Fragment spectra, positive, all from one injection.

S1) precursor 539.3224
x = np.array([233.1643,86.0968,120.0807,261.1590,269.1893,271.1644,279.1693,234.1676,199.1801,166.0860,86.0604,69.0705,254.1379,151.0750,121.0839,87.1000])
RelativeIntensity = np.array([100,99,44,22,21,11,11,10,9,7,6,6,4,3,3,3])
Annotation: Small ions: 166.0860 C9H12NO2+, 120.0807 C8H10N+, 86.0604 C4H8NO+. No formula scored well. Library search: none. Retention 36.9 min.

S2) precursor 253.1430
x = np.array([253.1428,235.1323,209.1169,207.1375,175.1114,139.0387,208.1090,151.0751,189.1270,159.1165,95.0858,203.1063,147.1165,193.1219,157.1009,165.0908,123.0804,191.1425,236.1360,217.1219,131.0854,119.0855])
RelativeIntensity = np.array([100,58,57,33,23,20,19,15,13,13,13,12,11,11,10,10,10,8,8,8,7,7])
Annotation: Small ions: 165.0908 C10H13O2+, 159.1165 C12H15+, 151.0751 C9H11O2+, 147.1165 C11H15+, 139.0387 C7H7O3+, 131.0854 C10H11+, 123.0804 C8H11O+, 119.0855 C9H11+, 95.0858 C7H11+. No formula scored well. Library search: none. Retention 36.9 min.

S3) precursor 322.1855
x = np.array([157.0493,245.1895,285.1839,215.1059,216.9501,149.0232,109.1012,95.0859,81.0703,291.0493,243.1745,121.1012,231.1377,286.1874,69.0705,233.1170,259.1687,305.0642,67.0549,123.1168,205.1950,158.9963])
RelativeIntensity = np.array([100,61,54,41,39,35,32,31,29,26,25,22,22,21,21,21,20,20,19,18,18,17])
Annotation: Small ions: 123.1168 C9H15+, 109.1012 C8H13+. No formula scored well. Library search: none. Retention 37.0 min.

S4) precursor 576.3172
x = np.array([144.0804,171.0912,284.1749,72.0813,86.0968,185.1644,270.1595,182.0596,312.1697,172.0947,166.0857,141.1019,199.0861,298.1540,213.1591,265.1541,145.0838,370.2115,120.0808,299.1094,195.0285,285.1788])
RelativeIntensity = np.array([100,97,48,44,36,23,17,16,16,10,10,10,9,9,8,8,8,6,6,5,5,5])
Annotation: Small ions: 171.0912 C11H11N2+, 144.0804 C10H10N+, 141.1019 C7H13N2O+, 120.0808 C8H10N+. No formula scored well. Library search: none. Retention 37.0 min.

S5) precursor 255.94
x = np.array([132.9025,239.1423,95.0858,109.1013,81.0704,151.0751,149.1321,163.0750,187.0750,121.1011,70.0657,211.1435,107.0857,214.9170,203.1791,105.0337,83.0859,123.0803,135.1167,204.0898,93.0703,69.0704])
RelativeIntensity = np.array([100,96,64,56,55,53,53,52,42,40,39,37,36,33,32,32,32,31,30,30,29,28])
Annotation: No formula scored well. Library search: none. Retention 37.0 min.

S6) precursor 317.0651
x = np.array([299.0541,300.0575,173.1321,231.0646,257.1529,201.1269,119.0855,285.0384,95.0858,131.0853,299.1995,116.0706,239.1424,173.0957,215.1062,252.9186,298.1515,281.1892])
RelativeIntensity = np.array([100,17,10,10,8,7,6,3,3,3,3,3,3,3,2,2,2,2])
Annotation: Small ions: 119.0855 C9H11+. No formula scored well. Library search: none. Retention 37.0 min.

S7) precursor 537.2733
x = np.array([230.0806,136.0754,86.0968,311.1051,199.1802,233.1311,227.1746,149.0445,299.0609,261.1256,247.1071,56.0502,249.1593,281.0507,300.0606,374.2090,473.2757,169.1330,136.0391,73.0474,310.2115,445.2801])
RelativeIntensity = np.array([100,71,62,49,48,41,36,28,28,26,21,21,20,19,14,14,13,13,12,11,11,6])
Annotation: Small ions: 169.1330 C9H17N2O+, 149.0445 C5H9O5+, 136.0754 C8H10NO+. No formula scored well. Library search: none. Retention 37.0 min.

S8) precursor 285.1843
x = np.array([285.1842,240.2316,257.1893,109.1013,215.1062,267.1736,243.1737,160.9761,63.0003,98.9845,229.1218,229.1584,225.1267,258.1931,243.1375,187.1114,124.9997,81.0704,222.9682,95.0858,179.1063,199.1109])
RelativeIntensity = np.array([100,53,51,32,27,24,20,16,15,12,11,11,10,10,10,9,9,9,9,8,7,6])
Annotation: Small ions: 109.1013 C8H13+, 95.0858 C7H11+. No formula scored well. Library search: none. Retention 37.0 min.

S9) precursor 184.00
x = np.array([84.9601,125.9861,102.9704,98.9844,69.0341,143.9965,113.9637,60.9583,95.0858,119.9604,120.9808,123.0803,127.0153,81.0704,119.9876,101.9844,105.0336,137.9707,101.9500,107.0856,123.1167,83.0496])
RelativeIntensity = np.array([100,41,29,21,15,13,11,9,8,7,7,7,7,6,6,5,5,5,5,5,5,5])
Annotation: No formula scored well. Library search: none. Retention 37.0 min.

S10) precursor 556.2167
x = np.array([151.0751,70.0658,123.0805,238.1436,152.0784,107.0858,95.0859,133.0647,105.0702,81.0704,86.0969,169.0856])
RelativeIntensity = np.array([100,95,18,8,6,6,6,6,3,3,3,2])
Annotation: Small ions: 151.0751 C9H11O2+, 123.0805 C8H11O+, 107.0858 C8H11+, 95.0859 C7H11+. No formula scored well. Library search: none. Retention 37.1 min.

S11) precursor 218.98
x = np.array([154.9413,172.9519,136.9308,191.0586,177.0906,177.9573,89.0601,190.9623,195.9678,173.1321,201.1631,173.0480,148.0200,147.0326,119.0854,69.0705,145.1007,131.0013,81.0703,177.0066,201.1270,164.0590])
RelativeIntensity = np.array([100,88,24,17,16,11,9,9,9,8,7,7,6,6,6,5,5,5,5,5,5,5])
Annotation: No formula scored well. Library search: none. Retention 37.1 min.

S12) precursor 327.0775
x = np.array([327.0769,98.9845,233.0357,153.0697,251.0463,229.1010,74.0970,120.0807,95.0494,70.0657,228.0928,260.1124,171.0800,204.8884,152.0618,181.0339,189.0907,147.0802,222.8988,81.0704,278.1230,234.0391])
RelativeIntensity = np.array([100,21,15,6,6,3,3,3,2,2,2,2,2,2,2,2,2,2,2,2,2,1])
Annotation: Small ions: 120.0807 C8H10N+, 95.0494 C6H7O+. No formula scored well. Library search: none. Retention 37.1 min.

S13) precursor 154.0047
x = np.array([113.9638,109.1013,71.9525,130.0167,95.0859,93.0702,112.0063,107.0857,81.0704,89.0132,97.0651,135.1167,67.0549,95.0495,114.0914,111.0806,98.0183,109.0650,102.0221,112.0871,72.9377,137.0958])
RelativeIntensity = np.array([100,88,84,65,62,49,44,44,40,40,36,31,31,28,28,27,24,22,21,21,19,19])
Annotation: No formula scored well. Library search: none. Retention 37.1 min.

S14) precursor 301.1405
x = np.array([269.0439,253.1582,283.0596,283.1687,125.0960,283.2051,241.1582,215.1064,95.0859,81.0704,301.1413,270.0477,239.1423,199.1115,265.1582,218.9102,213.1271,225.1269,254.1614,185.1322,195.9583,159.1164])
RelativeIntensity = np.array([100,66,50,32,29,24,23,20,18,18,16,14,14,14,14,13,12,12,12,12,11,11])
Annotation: Small ions: 159.1164 C12H15+, 125.0960 C8H13O+. No formula scored well. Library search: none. Retention 37.1 min.

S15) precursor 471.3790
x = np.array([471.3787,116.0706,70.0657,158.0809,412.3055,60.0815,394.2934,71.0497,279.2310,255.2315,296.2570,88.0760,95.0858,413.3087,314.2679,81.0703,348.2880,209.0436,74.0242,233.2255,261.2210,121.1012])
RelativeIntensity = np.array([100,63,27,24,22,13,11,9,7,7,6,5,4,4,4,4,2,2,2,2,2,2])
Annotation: Small ions: 158.0809 C7H12NO3+, 116.0706 C5H10NO2+, 95.0858 C7H11+, 88.0760 C4H10NO+. No formula scored well. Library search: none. Retention 37.1 min.

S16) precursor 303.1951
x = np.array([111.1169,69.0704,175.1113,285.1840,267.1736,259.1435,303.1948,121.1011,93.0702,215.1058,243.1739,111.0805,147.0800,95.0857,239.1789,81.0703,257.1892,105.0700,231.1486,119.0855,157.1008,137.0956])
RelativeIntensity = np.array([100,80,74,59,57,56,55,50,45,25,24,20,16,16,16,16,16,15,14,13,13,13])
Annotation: Small ions: 157.1008 C12H13+, 147.0800 C10H11O+, 137.0956 C9H13O+, 119.0855 C9H11+, 111.1169 C8H15+, 111.0805 C7H11O+, 105.0700 C8H9+, 95.0857 C7H11+, 93.0702 C7H9+. No formula scored well. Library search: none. Retention 37.2 min.

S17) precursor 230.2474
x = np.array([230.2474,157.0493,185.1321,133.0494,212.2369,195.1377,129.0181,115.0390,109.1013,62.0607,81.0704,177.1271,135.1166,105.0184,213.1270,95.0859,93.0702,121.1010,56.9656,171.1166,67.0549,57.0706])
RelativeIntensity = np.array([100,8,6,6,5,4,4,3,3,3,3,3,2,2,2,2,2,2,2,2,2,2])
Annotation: No formula scored well. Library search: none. Retention 37.2 min.

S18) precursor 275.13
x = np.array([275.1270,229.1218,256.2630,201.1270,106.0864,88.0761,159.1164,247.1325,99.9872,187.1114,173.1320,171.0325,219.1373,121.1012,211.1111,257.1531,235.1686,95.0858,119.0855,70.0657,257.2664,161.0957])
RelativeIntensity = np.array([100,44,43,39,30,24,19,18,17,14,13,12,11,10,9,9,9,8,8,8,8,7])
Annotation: Small ions: 173.1320 C13H17+, 159.1164 C12H15+, 119.0855 C9H11+, 95.0858 C7H11+. No formula scored well. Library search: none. Retention 37.2 min.

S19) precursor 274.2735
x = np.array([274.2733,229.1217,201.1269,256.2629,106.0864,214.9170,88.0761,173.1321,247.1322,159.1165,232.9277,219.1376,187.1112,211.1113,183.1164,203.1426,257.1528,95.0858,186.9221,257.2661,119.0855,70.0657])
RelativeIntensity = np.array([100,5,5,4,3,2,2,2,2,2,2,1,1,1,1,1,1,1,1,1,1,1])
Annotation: Small ions: 106.0864 C4H12NO2+. No formula scored well. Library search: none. Retention 37.2 min.

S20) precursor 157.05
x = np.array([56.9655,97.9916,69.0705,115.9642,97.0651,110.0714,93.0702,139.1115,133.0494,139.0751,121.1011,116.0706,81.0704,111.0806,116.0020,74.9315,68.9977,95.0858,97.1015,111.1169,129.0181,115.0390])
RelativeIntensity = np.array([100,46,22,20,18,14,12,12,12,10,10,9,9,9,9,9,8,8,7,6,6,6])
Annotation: Small ions: 129.0181 C5H5O4+, 115.0390 C5H7O3+, 97.0651 C6H9O+. No formula scored well. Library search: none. Retention 37.2 min.

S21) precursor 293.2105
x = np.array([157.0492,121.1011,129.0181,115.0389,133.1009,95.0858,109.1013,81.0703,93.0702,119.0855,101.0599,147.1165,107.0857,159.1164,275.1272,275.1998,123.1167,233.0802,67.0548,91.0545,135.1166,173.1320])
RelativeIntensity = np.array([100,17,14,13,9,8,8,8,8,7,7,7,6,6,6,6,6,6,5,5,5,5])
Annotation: Small ions: 173.1320 C13H17+, 159.1164 C12H15+, 147.1165 C11H15+, 135.1166 C10H15+, 133.1009 C10H13+, 123.1167 C9H15+, 119.0855 C9H11+, 115.0389 C5H7O3+, 109.1013 C8H13+, 107.0857 C8H11+, 101.0599 C5H9O2+, 95.0858 C7H11+, 93.0702 C7H9+, 91.0545 C7H7+. No formula scored well. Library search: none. Retention 37.3 min.

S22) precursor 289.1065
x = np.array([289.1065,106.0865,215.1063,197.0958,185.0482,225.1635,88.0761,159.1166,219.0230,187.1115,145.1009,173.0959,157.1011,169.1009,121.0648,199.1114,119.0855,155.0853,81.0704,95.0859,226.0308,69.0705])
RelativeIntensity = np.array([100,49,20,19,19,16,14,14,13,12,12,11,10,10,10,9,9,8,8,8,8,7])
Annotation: Small ions: 169.1009 C13H13+, 159.1166 C12H15+, 157.1011 C12H13+, 155.0853 C12H11+, 145.1009 C11H13+, 121.0648 C8H9O+, 119.0855 C9H11+, 106.0865 C4H12NO2+, 95.0859 C7H11+. No formula scored well. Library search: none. Retention 37.3 min.

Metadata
Source: Aspergillus wentii
Mass spectrometer: Q Exactive
Study: FAC-MS A terreus
